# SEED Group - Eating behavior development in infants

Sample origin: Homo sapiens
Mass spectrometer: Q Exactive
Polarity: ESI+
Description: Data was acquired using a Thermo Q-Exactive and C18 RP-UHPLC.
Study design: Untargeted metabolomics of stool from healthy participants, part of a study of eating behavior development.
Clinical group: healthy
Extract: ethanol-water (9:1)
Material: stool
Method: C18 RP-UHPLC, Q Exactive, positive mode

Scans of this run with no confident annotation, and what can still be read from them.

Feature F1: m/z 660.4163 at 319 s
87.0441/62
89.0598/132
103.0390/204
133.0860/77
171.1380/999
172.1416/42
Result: Likely CCCCCCCC(=O)OCCOCCOCCOCCOCCOCCOCCOCCOCCOCCOCC(=O)O (C30H58O14, [M+NH4]+). Class: Carboxylic acids and derivatives. (p = 0.71).
Candidates for C30H58O14 [M+NH4]+, with the chance of each: 71% CCCCCCCC(=O)OCCOCCOCCOCCOCCOCCOCCOCCOCCOCCOCC(=O)O; 29% none of these
Assigned peaks: 87.0441 C4H7O2+; 89.0598 C4H9O2+; 103.0390 C4H7O3+; 171.1380 C10H19O2+

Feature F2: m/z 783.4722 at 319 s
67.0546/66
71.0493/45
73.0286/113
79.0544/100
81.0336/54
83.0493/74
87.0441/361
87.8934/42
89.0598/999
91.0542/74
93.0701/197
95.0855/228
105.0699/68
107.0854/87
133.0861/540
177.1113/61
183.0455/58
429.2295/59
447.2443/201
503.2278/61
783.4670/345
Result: Tentatively CCCCCCCC(=O)OCCOCCOCCOCCOCCOCCOCCOCCOCCOCCOCCOCCOCCOCCO (C36H72O16, [M+Na]+). Another ion of the same compound would help confirm this. (p = 0.57).
Assigned peaks: 67.0546 C5H7+; 71.0493 C4H7O+; 73.0286 C3H5O2+; 79.0544 C6H7+; 81.0336 C5H5O+; 83.0493 C5H7O+; 87.0441 C4H7O2+; 89.0598 C4H9O2+; 91.0542 C7H7+; 93.0701 C7H9+; 95.0855 C7H11+; 105.0699 C8H9+; 107.0854 C8H11+; 177.1113 C8H17O4+; 429.2295 C25H33O6+; 447.2443 C18H39O12+; 783.4670 precursor

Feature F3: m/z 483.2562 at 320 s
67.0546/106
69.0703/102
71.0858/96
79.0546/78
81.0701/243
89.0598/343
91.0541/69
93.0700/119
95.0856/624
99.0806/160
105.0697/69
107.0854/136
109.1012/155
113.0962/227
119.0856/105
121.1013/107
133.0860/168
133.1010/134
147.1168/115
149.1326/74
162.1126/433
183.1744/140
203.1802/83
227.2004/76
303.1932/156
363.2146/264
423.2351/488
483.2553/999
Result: Ion formula probably C23H40NaO9+. (p = 0.59).
Assigned peaks: 67.0546 C5H7+; 69.0703 C5H9+; 71.0858 C5H11+; 79.0546 C6H7+; 81.0701 C6H9+; 89.0598 C4H9O2+; 91.0541 C7H7+; 93.0700 C7H9+; 95.0856 C7H11+; 99.0806 C6H11O+; 105.0697 C8H9+; 107.0854 C8H11+; 109.1012 C8H13+; 113.0962 C7H13O+; 119.0856 C9H11+; 121.1013 C9H13+; 147.1168 C11H15+; 149.1326 C11H17+; 183.1744 C12H23O+; 203.1802 C15H23+; 227.2004 C14H27O2+; 303.1932 C17H28NaO3+ (C6H12O6 lost); 363.2146 C19H32NaO5+ (C4H8O4 lost); 423.2351 C21H36NaO7+ (C2H4O2 lost); 483.2553 precursor

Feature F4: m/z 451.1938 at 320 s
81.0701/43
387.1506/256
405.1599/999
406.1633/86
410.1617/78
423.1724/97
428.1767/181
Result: Ion formula probably C21H32NaO9+. Another ion of the same compound would help confirm this. Much of the strong signal is not assigned to this ion.

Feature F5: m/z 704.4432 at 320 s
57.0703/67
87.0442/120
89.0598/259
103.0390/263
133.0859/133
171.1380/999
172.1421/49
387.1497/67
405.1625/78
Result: Tentatively CCCCCCCC(=O)OCCOCCOCCOCCOCCOCCOCCOCCOCCOCCOCCOCC(=O)O (C32H62O15, [M+NH4]+). Class: Carboxylic acids and derivatives. (p = 0.53).
Candidates for C32H62O15 [M+NH4]+, with the chance of each: 53% CCCCCCCC(=O)OCCOCCOCCOCCOCCOCCOCCOCCOCCOCCOCCOCC(=O)O; 3% CCCCCCCC(=O)OCCOC(=O)COCCOCCOCCOCCOCCOCCOCCOCCOCCOCCO (in silico); 44% none of these
Assigned peaks: 57.0703 C4H9+; 87.0442 C4H7O2+; 89.0598 C4H9O2+; 103.0390 C4H7O3+; 171.1380 C10H19O2+; 387.1497 C14H27O12+; 405.1625 C14H29O13+

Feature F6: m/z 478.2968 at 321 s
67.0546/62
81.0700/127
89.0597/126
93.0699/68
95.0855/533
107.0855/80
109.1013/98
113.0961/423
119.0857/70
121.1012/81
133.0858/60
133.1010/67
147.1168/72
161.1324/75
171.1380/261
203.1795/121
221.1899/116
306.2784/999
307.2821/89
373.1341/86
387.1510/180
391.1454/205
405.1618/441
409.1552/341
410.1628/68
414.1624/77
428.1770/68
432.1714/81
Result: Small ions: 161.1324 C12H17+, 147.1168 C11H15+, 121.1012 C9H13+, 119.0857 C9H11+, 109.1013 C8H13+, 107.0855 C8H11+, 95.0855 C7H11+, 93.0699 C7H9+, 89.0597 C4H9O2+, 81.0700 C6H9+, 67.0546 C5H7+.

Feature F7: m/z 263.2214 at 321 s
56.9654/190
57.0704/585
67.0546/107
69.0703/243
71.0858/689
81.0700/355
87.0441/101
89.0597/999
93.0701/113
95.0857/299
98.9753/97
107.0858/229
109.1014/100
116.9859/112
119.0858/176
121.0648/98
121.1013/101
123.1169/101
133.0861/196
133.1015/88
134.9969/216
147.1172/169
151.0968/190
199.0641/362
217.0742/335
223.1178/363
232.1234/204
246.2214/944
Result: Ion formula probably C14H31O4+. (p = 0.59).
Candidates for C14H30O4 [M+H]+, with the chance of each: 21% 2-[2-[2-(2-ethylhexoxy)ethoxy]ethoxy]ethanol, CCCCC(CC)COCCOCCOCCO; 3% 2-[2-(2-octoxyethoxy)ethoxy]ethanol, CCCCCCCCOCCOCCOCCO; 76% none of these
Assigned peaks: 57.0704 C4H9+; 67.0546 C5H7+ (C9H24O4 lost); 69.0703 C5H9+ (C9H22O4 lost); 71.0858 C5H11+ (C9H20O4 lost); 81.0700 C6H9+ (C8H22O4 lost); 87.0441 C4H7O2+ (C10H24O2 lost); 93.0701 C7H9+ (C7H22O4 lost); 95.0857 C7H11+ (C7H20O4 lost); 107.0858 C8H11+ (C6H20O4 lost); 109.1014 C8H13+ (C6H18O4 lost); 119.0858 C9H11+ (C5H20O4 lost); 121.1013 C9H13+ (C5H18O4 lost); 123.1169 C9H15+ (C5H16O4 lost); 147.1172 C11H15+ (C3H16O4 lost); 151.0968 C6H15O4+ (C8H16 lost)

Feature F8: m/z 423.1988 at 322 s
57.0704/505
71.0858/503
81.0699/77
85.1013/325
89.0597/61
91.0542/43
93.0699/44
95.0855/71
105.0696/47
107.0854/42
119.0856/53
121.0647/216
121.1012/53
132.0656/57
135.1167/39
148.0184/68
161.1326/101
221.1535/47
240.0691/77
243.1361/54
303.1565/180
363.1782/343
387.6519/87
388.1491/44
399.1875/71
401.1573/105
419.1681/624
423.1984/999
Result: Ion C20H32NaO8+, likely [M+Na]+ of C20H32O8; structure open. (p = 0.91).
Assigned peaks: 57.0704 C4H9+; 71.0858 C5H11+; 81.0699 C6H9+; 85.1013 C6H13+; 89.0597 C4H9O2+; 91.0542 C7H7+; 93.0699 C7H9+; 95.0855 C7H11+; 105.0696 C8H9+; 107.0854 C8H11+; 119.0856 C9H11+; 121.0647 C8H9O+; 121.1012 C9H13+; 135.1167 C10H15+; 161.1326 C12H17+; 221.1535 C14H21O2+; 243.1361 C14H20NaO2+ (C6H12O6 lost); 303.1565 C16H24NaO4+ (C4H8O4 lost); 363.1782 C18H28NaO6+ (C2H4O2 lost); 423.1984 precursor

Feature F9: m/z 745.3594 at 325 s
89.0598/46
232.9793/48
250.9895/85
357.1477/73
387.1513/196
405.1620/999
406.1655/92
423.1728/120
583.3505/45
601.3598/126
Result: Ion formula probably C36H57O16+. This scan alone may not settle the call. (p = 0.86).
Assigned peaks: 89.0598 C4H9O2+; 250.9895 C3H7O13+; 357.1477 C24H21O3+; 387.1513 C14H27O12+; 423.1728 C14H31O14+; 583.3505 C31H51O10+ (C5H6O6 lost); 601.3598 C31H53O11+ (C5H4O5 lost)

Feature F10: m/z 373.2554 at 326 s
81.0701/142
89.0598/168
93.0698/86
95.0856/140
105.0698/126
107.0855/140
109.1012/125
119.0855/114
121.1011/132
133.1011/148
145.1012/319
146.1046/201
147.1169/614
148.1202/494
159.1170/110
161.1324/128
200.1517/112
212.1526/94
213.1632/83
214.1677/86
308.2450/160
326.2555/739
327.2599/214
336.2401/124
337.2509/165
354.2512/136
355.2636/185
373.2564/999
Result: Small ions: 161.1324 C12H17+, 159.1170 C12H15+, 147.1169 C11H15+, 145.1012 C11H13+, 121.1011 C9H13+, 119.0855 C9H11+, 109.1012 C8H13+, 107.0855 C8H11+, 105.0698 C8H9+, 95.0856 C7H11+, 93.0698 C7H9+, 89.0598 C4H9O2+, 81.0701 C6H9+. Often a marker: 89.0598 (polyethylene glycol unit); isomers are possible.

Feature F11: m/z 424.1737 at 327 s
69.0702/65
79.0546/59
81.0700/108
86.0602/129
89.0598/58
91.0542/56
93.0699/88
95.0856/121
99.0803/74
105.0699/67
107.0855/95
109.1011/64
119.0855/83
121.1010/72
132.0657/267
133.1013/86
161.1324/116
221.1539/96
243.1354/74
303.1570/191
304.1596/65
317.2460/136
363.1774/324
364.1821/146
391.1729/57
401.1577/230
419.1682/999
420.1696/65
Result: Small ions: 161.1324 C12H17+, 132.0657 C5H10NO3+, 121.1010 C9H13+, 119.0855 C9H11+, 109.1011 C8H13+, 107.0855 C8H11+, 105.0699 C8H9+, 95.0856 C7H11+, 93.0699 C7H9+, 91.0542 C7H7+, 89.0598 C4H9O2+, 86.0602 C4H8NO+, 81.0700 C6H9+, 79.0546 C6H7+, 69.0702 C5H9+.

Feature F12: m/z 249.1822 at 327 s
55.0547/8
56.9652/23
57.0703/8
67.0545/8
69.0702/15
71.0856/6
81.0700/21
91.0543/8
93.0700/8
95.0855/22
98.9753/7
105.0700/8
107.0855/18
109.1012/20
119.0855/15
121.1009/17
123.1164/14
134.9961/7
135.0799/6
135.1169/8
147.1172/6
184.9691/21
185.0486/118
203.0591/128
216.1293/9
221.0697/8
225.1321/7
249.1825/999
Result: Ion formula C14H26NaO2+; adduct and structure open. Another ion of the same compound would help confirm this.

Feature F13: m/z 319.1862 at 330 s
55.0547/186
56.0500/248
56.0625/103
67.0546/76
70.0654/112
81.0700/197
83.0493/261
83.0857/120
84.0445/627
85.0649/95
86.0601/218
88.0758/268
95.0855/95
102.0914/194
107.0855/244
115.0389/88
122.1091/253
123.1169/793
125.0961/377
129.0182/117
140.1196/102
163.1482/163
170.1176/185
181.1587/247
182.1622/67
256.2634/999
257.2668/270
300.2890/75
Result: Ion C14H27N2O6+, likely [M+NH4]+ of C14H23NO6; structure open. Class: Fatty Acyls. Another ion of the same compound would help confirm this. (p = 0.90).
Assigned peaks: 55.0547 C4H7+; 56.0500 C3H6N+; 67.0546 C5H7+; 70.0654 C4H8N+; 81.0700 C6H9+; 83.0493 C5H7O+; 83.0857 C6H11+; 84.0445 C4H6NO+; 85.0649 C5H9O+; 86.0601 C4H8NO+; 88.0758 C4H10NO+; 95.0855 C7H11+; 102.0914 C5H12NO+; 107.0855 C8H11+; 115.0389 C5H7O3+; 123.1169 C9H15+ (C5H12N2O6 lost); 125.0961 C8H13O+ (C6H14N2O5 lost); 129.0182 C5H5O4+ (C9H22N2O2 lost); 163.1482 C12H19+ (C2H8N2O6 lost); 170.1176 C9H16NO2+ (C5H11NO4 lost); 181.1587 C12H21O+ (C2H6N2O5 lost)

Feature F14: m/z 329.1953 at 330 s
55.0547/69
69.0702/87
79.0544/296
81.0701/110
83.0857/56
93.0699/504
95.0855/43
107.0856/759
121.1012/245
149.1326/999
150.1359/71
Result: Ion C17H29O6+, likely [M+H]+ of C17H28O6; structure open. Class: Carboxylic acids and derivatives. (p = 0.88).
Assigned peaks: 55.0547 C4H7+; 69.0702 C5H9+; 79.0544 C6H7+; 81.0701 C6H9+; 83.0857 C6H11+; 93.0699 C7H9+; 95.0855 C7H11+; 107.0856 C8H11+; 121.1012 C9H13+; 149.1326 C11H17+ (C6H12O6 lost)

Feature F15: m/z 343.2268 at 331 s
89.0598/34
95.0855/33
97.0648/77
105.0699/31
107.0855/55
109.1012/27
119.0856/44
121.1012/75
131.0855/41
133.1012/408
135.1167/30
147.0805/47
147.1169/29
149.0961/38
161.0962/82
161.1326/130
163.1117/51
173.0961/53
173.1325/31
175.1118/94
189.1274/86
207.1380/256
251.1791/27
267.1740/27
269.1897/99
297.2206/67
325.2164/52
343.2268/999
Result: Ion formula probably C22H31O3+. This scan alone may not settle the call. (p = 0.85).
Assigned peaks: 95.0855 C7H11+; 97.0648 C6H9O+; 105.0699 C8H9+; 107.0855 C8H11+; 109.1012 C8H13+; 119.0856 C9H11+; 121.1012 C9H13+; 131.0855 C10H11+; 135.1167 C10H15+; 147.0805 C10H11O+ (C12H20O2 lost); 147.1169 C11H15+ (C11H16O3 lost); 149.0961 C10H13O+ (C12H18O2 lost); 161.0962 C11H13O+ (C11H18O2 lost); 161.1326 C12H17+ (C10H14O3 lost); 163.1117 C11H15O+ (C11H16O2 lost); 173.0961 C12H13O+ (C10H18O2 lost); 173.1325 C13H17+ (C9H14O3 lost); 175.1118 C12H15O+ (C10H16O2 lost); 189.1274 C13H17O+ (C9H14O2 lost); 207.1380 C13H19O2+ (C9H12O lost); 251.1791 C19H23+ (C3H8O3 lost); 267.1740 C19H23O+ (C3H8O2 lost); 269.1897 C19H25O+ (C3H6O2 lost); 297.2206 C21H29O+ (CH2O2 lost); 325.2164 C22H29O2+ (H2O lost); 343.2268 precursor
